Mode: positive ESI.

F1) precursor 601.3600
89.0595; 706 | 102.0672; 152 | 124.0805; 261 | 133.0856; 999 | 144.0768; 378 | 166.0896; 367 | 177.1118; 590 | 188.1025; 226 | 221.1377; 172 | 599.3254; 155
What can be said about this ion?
C30H53N2O8S+; most likely C30H52N2O8S as [M+H]+. No structure assigned. A better scan would help confirm this. (p = 0.82). Observed at 267 s.

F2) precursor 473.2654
135.1152; 216 [C10H15+] | 149.1318; 198 [C11H17+] | 161.1310; 180 [C12H17+] | 163.1471; 126 [C12H19+] | 175.1449; 127 | 195.1365; 153 [C12H19O2+] | 247.1674; 120 [C16H23O2+] | 275.2004; 166 | 357.2768; 999 [C21H41O2S+ loss of C3O5] | 358.2799; 327
Annotation?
[M+H]+ of C24H40O7S; probably Ursodeoxycholic acid 3-sulfate, CC(CCC(=O)O)C1CCC2C3C(O)CC4CC(OS(=O)(=O)O)CCC4(C)C3CCC12C or a near isomer. Likely class: Steroids and steroid derivatives. (p = 0.72). Observed at 306 s.

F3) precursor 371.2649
105.0705; 309 [C8H9+] | 119.0858; 315 [C9H11+] | 133.1020; 330 | 145.1010; 382 [C11H13+] | 185.1347; 252 | 197.1325; 273 [C15H17+ loss of C9H18O3] | 199.1462; 269 [C15H19+ loss of C9H16O3] | 211.1515; 297 | 353.2518; 512 | 371.2602; 999 [C24H35O3+ (precursor)]
What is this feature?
Ion formula probably C24H35O3+. (p = 0.80). Observed at 310 s.

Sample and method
Source: Homo sapiens
MS platform: maXis
Preparation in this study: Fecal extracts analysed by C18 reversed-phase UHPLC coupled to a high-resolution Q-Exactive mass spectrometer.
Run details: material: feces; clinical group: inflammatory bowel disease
Data set: IBD Severity Part 2 Human Samples
Accession: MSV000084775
